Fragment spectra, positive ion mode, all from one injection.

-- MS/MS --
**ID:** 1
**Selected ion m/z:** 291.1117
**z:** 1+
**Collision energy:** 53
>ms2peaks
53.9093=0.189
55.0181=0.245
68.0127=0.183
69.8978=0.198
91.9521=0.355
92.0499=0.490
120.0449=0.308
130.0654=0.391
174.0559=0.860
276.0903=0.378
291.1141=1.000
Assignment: Ranked ion formulas (unconfirmed): C18H15N2O2+ (score 0.55, explains 67%). If right, neutral C18H14N2O2, [M+H]+. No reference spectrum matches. Retention 1.4 min.

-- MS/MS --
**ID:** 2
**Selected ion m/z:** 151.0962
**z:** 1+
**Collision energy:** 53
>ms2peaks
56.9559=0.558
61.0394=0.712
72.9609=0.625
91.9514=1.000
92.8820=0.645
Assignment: C6H15O4+; most likely C6H14O4 as [M+H]+. No structure assigned. Some main peaks are unassigned, so the spectrum may be mixed. Retention 1.5 min.

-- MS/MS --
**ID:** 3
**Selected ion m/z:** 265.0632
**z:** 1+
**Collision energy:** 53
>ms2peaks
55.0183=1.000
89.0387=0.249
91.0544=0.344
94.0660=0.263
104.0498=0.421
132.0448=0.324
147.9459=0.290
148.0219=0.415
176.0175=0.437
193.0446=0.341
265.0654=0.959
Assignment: C12H13N2O3S+; most likely C12H12N2O3S as [M+H]+. No structure assigned. Likely class: Diazanaphthalenes. Retention 1.5 min.

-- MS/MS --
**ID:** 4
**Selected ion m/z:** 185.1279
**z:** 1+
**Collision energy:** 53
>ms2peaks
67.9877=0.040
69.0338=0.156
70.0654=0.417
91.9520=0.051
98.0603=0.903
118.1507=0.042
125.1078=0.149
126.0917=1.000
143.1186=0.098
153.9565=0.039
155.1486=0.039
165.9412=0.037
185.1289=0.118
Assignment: Mass differences fit C2H4O2 to 125.1078. [M+H]+ of C9H16N2O2, probably N-[3-(2-oxopyrrolidin-1-yl)propyl]acetamide, CC(=O)NCCCN1CCCC1=O. Retention 1.7 min.
Possible structures for C9H16N2O2 [M+H]+ (probability): 0.77 N-[3-(2-oxopyrrolidin-1-yl)propyl]acetamide, CC(=O)NCCCN1CCCC1=O | 0.23 other

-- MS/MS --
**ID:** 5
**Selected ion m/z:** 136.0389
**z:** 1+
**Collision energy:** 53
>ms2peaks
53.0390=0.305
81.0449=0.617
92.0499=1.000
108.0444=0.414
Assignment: Mass differences fit CO to 108.0444, CO2 to 92.0499. C7H6NO2+; most likely C7H5NO2 as [M+H]+. No structure assigned. Retention 1.7 min.

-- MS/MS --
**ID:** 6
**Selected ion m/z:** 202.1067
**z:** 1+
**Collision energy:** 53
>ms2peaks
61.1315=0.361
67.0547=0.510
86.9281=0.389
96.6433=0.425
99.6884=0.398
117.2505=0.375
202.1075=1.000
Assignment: Ion formula C9H16NO4+; adduct and structure open. This scan alone may not settle the call. Some main peaks are unassigned, so the spectrum may be mixed. Retention 1.8 min.

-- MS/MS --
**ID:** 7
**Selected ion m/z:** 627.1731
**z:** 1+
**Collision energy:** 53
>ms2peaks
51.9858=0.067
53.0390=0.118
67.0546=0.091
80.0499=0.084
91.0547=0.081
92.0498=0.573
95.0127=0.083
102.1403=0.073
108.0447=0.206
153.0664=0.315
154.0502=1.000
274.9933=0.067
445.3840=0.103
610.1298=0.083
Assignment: Formula: undetermined. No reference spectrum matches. Retention 1.9 min.

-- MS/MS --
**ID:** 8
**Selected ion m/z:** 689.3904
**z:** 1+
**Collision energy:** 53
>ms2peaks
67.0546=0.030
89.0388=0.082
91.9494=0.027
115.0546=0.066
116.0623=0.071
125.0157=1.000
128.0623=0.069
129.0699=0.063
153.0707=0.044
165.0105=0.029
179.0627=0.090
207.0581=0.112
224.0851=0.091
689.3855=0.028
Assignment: Formula: undetermined. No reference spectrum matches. Retention 2.2 min.

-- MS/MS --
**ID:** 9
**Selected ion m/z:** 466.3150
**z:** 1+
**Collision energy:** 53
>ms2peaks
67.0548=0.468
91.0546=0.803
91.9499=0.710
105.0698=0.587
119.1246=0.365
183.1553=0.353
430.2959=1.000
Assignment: Mass differences fit 2 H2O to 430.2959. Ion formula probably C26H44NO6+. Retention 2.2 min.

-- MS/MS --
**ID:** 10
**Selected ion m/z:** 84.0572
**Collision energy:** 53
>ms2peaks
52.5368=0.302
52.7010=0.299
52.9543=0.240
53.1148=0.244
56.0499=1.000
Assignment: C3H6N3+; most likely C3H5N3 as [M+H]+. No structure assigned. The spectrum may be mixed. Retention 2.3 min.

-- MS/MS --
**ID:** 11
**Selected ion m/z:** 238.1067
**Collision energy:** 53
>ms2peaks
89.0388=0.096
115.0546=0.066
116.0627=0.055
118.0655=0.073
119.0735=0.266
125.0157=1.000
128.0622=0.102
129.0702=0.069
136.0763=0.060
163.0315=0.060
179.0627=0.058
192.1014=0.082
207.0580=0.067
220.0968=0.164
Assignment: Formula: undetermined. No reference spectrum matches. The spectrum may be mixed. Retention 2.5 min.

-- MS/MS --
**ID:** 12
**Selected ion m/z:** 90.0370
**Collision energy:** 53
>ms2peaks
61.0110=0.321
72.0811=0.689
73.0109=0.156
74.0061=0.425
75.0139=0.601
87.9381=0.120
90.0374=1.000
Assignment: C3H8NS+; most likely C3H7NS as [M+H]+. No structure assigned. The spectrum may be mixed. Retention 2.7 min.
Possible structures for C3H7NS [M+H]+ (probability): 0.08 2-methylsulfanylethanimine, CSCC=N | 0.04 N-methylsulfanylethenamine, C=CNSC | 0.04 methyl ethanimidothioate, CSC(C)=N | 0.84 other

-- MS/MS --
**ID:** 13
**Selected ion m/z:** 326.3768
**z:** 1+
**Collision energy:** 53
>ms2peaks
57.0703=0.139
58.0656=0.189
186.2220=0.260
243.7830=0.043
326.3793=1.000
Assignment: [M]+ of C22H48N; a weak lead is Didecyl-dimethylammonium, CCCCCCCCCC[N+](C)(C)CCCCCCCCCC or something close to it. Likely class: Organonitrogen compounds. Retention 3.0 min.
Possible structures for C22H48N [M]+ (probability): 0.63 Didecyl-dimethylammonium, CCCCCCCCCC[N+](C)(C)CCCCCCCCCC | 0.37 other

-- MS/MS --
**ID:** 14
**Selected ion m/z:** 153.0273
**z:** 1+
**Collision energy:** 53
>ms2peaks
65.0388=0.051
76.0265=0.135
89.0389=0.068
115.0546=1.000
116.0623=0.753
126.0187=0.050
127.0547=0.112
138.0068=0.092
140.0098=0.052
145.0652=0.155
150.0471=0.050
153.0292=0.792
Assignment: Formula: undetermined. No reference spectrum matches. The spectrum may be mixed. Retention 3.2 min.

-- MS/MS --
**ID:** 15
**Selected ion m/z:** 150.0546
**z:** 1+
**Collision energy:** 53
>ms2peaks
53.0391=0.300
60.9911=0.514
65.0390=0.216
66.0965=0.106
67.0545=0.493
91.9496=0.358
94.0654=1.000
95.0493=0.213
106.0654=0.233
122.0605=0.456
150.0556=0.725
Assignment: Mass differences fit CO to 122.0605, CO2 to 106.0654. [M+H-H2O]+ of C8H9NO3, probably Pyridoxal, Cc1ncc(CO)c(C=O)c1O. Retention 3.8 min.
Possible structures for C8H9NO3 [M+H-H2O]+ (probability): 0.74 Pyridoxal, Cc1ncc(CO)c(C=O)c1O | 0.26 other

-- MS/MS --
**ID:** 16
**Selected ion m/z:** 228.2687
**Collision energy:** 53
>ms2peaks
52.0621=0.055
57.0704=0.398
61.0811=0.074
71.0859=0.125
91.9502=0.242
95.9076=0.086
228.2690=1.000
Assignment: Ion formula C15H34N+; adduct and structure open. This scan alone may not settle the call. Retention 3.9 min.

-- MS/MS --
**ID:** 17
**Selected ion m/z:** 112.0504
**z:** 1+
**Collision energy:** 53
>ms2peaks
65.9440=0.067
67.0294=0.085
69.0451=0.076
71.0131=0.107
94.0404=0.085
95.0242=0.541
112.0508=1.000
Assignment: Mass differences fit NH3 to 95.0242, H2O to 94.0404, HNCO to 69.0451, CH3NO to 67.0294. [M+H]+ of C4H5N3O; probably Cytosine, N=c1ccnc(O)[nH]1 or a near isomer. Retention 4.0 min.
Possible structures for C4H5N3O [M+H]+ (probability): 0.44 Cytosine, N=c1ccnc(O)[nH]1 | 0.56 other

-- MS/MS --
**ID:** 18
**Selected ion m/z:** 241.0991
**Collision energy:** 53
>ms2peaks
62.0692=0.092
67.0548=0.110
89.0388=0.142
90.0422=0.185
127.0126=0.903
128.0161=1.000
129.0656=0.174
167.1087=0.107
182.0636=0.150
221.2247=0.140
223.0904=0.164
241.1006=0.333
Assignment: Mass differences fit H2O to 223.0904. Formula: undetermined. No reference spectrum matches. Retention 5.5 min.

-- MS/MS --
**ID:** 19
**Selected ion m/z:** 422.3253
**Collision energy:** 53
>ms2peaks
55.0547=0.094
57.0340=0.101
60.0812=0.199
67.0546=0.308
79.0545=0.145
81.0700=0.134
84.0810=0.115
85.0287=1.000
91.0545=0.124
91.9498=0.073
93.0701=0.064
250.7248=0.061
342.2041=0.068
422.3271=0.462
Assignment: Ion formula C25H44NO4+; adduct and structure open. This scan alone may not settle the call. Retention 5.8 min.

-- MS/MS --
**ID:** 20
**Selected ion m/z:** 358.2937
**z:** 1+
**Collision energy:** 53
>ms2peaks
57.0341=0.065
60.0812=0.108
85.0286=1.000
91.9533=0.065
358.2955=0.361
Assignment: Ion formula probably C20H40NO4+. Retention 6.1 min.

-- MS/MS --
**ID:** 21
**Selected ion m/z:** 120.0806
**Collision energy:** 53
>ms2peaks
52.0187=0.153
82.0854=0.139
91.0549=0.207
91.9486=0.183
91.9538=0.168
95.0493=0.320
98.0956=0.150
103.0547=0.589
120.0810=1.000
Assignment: Mass differences fit NH3 to 103.0547, C5H8 to 52.0187. Ion formula C8H10N+; adduct and structure open. May be an in-source fragment. Retention 6.2 min.

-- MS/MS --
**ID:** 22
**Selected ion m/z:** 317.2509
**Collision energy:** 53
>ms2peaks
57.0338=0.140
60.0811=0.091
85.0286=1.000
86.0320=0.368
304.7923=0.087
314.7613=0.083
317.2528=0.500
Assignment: Ion formula C17H34NO4+; adduct and structure open. What was isolated is the M+1 isotope of that ion. Retention 6.4 min.

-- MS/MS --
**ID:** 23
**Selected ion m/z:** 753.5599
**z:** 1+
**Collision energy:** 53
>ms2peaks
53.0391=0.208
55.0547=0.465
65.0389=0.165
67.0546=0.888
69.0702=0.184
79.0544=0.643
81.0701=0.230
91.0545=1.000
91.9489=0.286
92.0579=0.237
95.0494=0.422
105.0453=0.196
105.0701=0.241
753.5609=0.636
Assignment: Ion formula C43H79NO7P+; adduct and structure open. Likely class: Glycerophospholipids. What was isolated is the M+1 isotope of that ion. Retention 6.9 min.

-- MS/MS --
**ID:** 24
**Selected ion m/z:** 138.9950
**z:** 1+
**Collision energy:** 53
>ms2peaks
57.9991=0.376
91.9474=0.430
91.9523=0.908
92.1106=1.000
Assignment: Likely inorganic or metal-containing ion. This scan alone may not settle the call. Retention 7.5 min.

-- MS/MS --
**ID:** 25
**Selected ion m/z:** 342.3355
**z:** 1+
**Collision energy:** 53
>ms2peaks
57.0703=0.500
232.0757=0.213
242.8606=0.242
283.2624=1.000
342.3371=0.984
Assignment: Mass differences fit C3H9N to 283.2624. Ion formula C21H44NO2+; adduct and structure open. This scan alone may not settle the call. Retention 7.7 min.

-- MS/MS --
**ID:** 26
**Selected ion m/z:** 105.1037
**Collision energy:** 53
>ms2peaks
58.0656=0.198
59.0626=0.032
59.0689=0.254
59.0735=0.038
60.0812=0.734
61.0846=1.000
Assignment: Formula: undetermined. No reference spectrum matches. The spectrum may be mixed. Retention 8.5 min.

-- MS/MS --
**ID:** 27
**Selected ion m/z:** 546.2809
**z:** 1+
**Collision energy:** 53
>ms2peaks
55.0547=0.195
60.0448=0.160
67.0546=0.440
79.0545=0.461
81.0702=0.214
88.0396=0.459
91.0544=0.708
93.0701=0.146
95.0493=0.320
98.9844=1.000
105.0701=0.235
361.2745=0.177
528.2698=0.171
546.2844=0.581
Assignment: C26H45NO9P+; most likely C26H44NO9P as [M+H]+. No structure assigned. Retention 8.5 min.

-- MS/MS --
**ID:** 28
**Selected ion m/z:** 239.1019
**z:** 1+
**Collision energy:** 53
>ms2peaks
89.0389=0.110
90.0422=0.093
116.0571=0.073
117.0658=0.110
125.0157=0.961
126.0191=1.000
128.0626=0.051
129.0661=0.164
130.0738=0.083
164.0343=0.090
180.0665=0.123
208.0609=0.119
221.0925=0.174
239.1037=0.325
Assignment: Mass differences fit H2O to 221.0925, CH5N to 208.0609. Ion formula C13H17ClNO+; adduct and structure open. What was isolated is the M+1 isotope of that ion. Retention 8.7 min.

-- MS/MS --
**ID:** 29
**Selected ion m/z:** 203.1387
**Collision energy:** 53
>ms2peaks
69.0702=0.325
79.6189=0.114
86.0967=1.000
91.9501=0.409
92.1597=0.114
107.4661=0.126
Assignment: Ion formula C9H19N2O3+; adduct and structure open. Retention 9.0 min.
Possible structures for C9H18N2O3 [M+H]+ (probability): 0.28 Leu-ala, CC(C)CC(N)C(=O)NC(C)C(=O)O | 0.14 Ala-Ile, CCC(C)C(NC(=O)C(C)N)C(=O)O | 0.12 H-ile-ala-oh, CCC(C)C(N)C(=O)NC(C)C(=O)O | 0.46 other

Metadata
Sample origin: Rattus norvegicus
Mass spectrometer: Thermo Q Exactive Orbitrap
Treatment: fluoxetine
Material: serum
Time: 3 weeks treatment
Health: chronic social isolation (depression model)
Dose: 15 mg/kg/day
Sample: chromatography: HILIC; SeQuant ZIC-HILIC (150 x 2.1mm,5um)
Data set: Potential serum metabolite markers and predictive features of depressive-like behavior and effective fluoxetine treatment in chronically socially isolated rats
